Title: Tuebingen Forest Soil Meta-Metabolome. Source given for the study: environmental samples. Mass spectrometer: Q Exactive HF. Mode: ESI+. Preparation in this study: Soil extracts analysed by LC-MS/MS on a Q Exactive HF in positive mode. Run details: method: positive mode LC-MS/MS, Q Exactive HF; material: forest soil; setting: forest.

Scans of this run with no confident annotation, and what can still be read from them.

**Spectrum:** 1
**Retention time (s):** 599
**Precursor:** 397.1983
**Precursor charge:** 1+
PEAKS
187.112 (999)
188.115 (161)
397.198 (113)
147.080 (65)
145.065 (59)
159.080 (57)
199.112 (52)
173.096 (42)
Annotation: Tentative composition C22H30NaO5+.
Assigned peaks: 397.198 = C22H30NaO5+ precursor | 199.112 = C14H15O+ | 187.112 = C13H15O+ | 173.096 = C12H13O+ | 159.080 = C11H11O+ | 145.065 = C10H9O+

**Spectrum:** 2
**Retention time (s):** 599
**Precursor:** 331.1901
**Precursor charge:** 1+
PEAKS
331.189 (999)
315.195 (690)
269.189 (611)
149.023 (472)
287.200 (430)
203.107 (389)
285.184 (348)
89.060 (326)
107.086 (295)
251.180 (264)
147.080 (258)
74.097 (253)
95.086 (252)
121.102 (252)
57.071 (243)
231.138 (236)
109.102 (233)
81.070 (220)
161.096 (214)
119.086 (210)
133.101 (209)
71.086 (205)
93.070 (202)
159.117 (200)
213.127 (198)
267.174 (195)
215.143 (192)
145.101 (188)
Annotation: Ion C20H27O4+, likely [M+H]+ of C20H26O4; structure open.
Assigned peaks: 331.189 = C20H27O4+ precursor | 251.180 = C19H23+ | 231.138 = C15H19O2+ | 215.143 = C15H19O+ | 213.127 = C15H17O+ | 203.107 = C13H15O2+ | 161.096 = C11H13O+ | 149.023 = C8H5O3+ | 119.086 = C9H11+ | 109.102 = C8H13+ | 107.086 = C8H11+ | 95.086 = C7H11+ | 93.070 = C7H9+ | 81.070 = C6H9+ | 71.086 = C5H11+ | 57.071 = C4H9+

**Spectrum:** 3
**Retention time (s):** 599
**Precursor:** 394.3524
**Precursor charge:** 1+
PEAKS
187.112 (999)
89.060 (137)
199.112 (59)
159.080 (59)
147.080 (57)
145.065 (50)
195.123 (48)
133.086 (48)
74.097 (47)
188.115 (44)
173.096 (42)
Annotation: The ion is C21H48NO5+. A better scan would help confirm this.

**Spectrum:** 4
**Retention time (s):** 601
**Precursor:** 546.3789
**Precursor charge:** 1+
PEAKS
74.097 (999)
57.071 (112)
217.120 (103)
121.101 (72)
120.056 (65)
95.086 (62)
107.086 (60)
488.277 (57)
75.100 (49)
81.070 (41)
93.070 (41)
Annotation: Tentative composition C32H52NO6+.
Assigned peaks: 107.086 = C8H11+ | 95.086 = C7H11+ | 93.070 = C7H9+ | 81.070 = C6H9+ | 74.097 = C4H12N+ | 57.071 = C4H9+

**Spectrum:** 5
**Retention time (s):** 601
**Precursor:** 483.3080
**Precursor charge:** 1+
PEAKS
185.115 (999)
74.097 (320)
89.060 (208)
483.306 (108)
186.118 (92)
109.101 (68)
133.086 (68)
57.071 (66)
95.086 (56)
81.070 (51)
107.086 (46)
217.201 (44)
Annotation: Tentative composition C28H44NaO5+. Another ion of the same compound would help confirm this.
Assigned peaks: 483.306 = C28H44NaO5+ precursor | 185.115 = C8H18NaO3+ | 109.101 = C8H13+ | 107.086 = C8H11+ | 95.086 = C7H11+ | 81.070 = C6H9+ | 57.071 = C4H9+

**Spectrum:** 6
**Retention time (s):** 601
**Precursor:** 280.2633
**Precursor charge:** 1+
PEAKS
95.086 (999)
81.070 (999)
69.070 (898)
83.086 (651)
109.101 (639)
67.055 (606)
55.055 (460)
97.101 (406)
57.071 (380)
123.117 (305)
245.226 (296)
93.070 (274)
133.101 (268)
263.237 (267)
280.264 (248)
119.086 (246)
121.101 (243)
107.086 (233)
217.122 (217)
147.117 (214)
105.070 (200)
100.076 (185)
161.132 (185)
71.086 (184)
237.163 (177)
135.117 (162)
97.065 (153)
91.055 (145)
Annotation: Tentatively the lipid FA 18:2 amide (C18H33NO, [M+H]+).
Assigned peaks: 280.264 = C18H34NO+ precursor | 245.226 = C18H29+ | 147.117 = C11H15+ | 135.117 = C10H15+ | 123.117 = C9H15+ | 119.086 = C9H11+ | 109.101 = C8H13+ | 107.086 = C8H11+ | 105.070 = C8H9+ | 100.076 = C5H10NO+ | 97.101 = C7H13+ | 97.065 = C6H9O+ | 95.086 = C7H11+ | 93.070 = C7H9+ | 91.055 = C7H7+ | 83.086 = C6H11+ | 81.070 = C6H9+ | 71.086 = C5H11+ | 69.070 = C5H9+ | 67.055 = C5H7+ | 57.071 = C4H9+ | 55.055 = C4H7+

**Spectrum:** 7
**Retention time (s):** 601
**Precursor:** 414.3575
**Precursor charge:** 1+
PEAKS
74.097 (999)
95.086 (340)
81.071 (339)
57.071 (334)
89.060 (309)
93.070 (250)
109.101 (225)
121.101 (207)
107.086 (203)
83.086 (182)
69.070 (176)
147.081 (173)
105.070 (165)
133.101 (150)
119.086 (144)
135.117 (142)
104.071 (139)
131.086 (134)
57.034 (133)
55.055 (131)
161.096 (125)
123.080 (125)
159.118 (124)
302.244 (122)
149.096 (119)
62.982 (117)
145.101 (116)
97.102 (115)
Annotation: Tentative composition C24H48NO4+.
Assigned peaks: 161.096 = C11H13O+ | 135.117 = C10H15+ | 119.086 = C9H11+ | 109.101 = C8H13+ | 107.086 = C8H11+ | 105.070 = C8H9+ | 104.071 = C4H10NO2+ | 97.102 = C7H13+ | 95.086 = C7H11+ | 93.070 = C7H9+ | 83.086 = C6H11+ | 81.071 = C6H9+ | 74.097 = C4H12N+ | 69.070 = C5H9+ | 57.071 = C4H9+ | 57.034 = C3H5O+ | 55.055 = C4H7+

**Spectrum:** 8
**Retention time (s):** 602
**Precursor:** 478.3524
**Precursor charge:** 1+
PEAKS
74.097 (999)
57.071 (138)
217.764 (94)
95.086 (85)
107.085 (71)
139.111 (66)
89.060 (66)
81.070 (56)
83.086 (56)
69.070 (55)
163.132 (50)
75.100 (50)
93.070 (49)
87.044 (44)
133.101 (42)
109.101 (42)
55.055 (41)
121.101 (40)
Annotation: Tentative composition C28H48NO5+.
Assigned peaks: 163.132 = C8H19O3+ | 109.101 = C8H13+ | 107.085 = C8H11+ | 95.086 = C7H11+ | 93.070 = C7H9+ | 87.044 = C4H7O2+ | 83.086 = C6H11+ | 81.070 = C6H9+ | 74.097 = C4H12N+ | 69.070 = C5H9+ | 57.071 = C4H9+ | 55.055 = C4H7+

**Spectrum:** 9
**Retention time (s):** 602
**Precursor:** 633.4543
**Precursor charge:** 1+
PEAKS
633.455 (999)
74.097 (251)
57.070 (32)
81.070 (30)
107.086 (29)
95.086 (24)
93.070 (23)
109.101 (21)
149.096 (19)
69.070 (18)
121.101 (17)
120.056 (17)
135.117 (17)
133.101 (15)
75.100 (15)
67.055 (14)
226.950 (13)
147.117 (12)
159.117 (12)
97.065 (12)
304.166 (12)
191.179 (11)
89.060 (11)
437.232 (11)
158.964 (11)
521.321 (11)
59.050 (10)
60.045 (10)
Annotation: Tentative composition C32H66NaO10+. Another ion of the same compound would help confirm this.

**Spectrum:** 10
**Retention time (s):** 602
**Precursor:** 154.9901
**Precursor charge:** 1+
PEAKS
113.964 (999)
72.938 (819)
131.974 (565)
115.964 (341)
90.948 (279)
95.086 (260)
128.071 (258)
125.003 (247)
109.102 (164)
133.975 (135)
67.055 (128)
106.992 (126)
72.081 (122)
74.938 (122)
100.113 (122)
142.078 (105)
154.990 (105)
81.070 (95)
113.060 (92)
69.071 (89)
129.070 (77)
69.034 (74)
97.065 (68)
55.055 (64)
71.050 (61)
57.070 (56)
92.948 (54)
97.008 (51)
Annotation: Likely inorganic or metal-containing ion.

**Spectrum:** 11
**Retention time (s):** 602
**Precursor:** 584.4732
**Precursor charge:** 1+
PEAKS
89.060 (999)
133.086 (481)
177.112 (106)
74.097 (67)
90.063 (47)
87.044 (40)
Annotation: [M+NH4]+ of C30H62O9; a weak lead is CCCCCCCCCCCCCCOCCOCCOCCOCCOCCOCCOCCOCCO or something close to it. Likely class: Organooxygen compounds.
Assigned peaks: 177.112 = C8H17O4+ | 89.060 = C4H9O2+ | 87.044 = C4H7O2+
Ranked candidates for C30H62O9 [M+NH4]+: CCCCCCCCCCCCCCOCCOCCOCCOCCOCCOCCOCCOCCO (0.59) | not listed (0.41)

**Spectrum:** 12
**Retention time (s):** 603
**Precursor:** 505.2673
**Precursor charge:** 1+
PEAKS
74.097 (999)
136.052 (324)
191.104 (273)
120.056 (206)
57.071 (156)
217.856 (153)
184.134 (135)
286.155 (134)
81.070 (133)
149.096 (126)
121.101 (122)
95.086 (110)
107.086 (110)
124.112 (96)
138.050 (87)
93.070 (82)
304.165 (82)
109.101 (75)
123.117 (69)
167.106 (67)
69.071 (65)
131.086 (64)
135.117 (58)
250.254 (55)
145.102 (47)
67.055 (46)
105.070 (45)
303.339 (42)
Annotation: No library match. No confident formula. By mass alone: 124.112 C8H14N+, 123.117 C9H15+, 120.056 C6H6N3+, 109.101 C8H13+, 107.086 C8H11+, 95.086 C7H11+, 93.070 C7H9+, 81.070 C6H9+, 74.097 C4H12N+, 69.071 C5H9+, 57.071 C4H9+.

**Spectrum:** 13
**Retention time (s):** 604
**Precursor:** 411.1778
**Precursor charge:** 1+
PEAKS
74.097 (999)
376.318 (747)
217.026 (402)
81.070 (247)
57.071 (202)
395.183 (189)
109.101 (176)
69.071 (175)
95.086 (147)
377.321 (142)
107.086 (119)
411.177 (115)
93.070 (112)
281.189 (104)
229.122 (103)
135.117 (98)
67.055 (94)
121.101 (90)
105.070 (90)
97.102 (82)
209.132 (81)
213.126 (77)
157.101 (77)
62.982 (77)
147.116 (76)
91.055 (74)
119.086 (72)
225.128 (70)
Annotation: Tentative composition C22H28NaO6+.

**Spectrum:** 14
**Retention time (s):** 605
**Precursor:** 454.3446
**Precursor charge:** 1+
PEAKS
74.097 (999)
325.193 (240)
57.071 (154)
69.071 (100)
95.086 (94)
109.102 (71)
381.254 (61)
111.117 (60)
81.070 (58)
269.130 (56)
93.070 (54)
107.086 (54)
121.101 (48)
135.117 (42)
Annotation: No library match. No confident formula. By mass alone: 111.117 C8H15+, 109.102 C8H13+, 107.086 C8H11+, 95.086 C7H11+, 93.070 C7H9+, 81.070 C6H9+, 74.097 C4H12N+.

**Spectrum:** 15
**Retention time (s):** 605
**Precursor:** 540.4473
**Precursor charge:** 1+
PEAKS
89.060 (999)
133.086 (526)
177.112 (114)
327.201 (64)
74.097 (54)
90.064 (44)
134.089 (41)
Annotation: [M+NH4]+ of C28H58O8; a weak lead is CCCCCCCCCCCCCCOCCOCCOCCOCCOCCOCCOCCO or something close to it. Likely class: Organooxygen compounds.
Assigned peaks: 327.201 = C14H31O8+
Ranked candidates for C28H58O8 [M+NH4]+: CCCCCCCCCCCCCCOCCOCCOCCOCCOCCOCCOCCO (0.59) | not listed (0.41)

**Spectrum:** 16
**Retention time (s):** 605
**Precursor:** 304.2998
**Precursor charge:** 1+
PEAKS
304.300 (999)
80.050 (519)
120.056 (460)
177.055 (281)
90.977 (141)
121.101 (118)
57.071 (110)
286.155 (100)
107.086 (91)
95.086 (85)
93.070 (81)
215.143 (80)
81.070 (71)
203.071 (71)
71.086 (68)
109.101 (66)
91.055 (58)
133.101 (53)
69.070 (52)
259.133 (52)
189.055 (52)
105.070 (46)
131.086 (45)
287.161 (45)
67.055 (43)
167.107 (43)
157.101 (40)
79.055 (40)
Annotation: [M]+ of C21H38N; a weak lead is Cetylpyridinium, CCCCCCCCCCCCCCCC[n+]1ccccc1 or something close to it. Likely class: Pyridines and derivatives.
Assigned peaks: 304.300 = C21H38N+ precursor | 109.101 = C8H13+ | 107.086 = C8H11+ | 105.070 = C8H9+ | 95.086 = C7H11+ | 93.070 = C7H9+ | 91.055 = C7H7+ | 81.070 = C6H9+ | 80.050 = C5H6N+ | 79.055 = C6H7+ | 71.086 = C5H11+ | 69.070 = C5H9+ | 67.055 = C5H7+ | 57.071 = C4H9+
Ranked candidates for C21H38N [M]+: Cetylpyridinium, CCCCCCCCCCCCCCCC[n+]1ccccc1 (0.62) | not listed (0.38)

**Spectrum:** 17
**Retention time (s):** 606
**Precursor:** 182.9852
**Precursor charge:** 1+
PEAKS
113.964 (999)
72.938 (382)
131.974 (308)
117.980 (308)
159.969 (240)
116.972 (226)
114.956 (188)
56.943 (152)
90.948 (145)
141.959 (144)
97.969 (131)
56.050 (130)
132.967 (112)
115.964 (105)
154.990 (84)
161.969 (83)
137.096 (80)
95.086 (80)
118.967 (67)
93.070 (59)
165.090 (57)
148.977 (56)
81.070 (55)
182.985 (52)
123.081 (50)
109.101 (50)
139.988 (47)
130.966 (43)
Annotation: Likely inorganic or metal-containing ion.

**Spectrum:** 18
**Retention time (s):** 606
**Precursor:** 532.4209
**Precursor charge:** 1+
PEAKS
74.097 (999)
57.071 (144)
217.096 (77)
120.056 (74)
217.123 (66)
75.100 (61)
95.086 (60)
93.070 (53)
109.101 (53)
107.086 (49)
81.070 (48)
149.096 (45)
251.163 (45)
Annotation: Tentative composition C29H58NO7+. The call may need more than this one scan.
Assigned peaks: 217.123 = C14H17O2+ | 109.101 = C8H13+ | 107.086 = C8H11+ | 95.086 = C7H11+ | 93.070 = C7H9+ | 81.070 = C6H9+ | 57.071 = C4H9+

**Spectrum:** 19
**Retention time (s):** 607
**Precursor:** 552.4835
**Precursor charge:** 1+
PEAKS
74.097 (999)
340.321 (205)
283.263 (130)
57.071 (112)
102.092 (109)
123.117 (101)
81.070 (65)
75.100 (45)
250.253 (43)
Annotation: The ion is C30H66NO7+. A better scan would help confirm this.
Assigned peaks: 250.253 = C17H32N+ | 123.117 = C9H15+ | 81.070 = C6H9+ | 57.071 = C4H9+
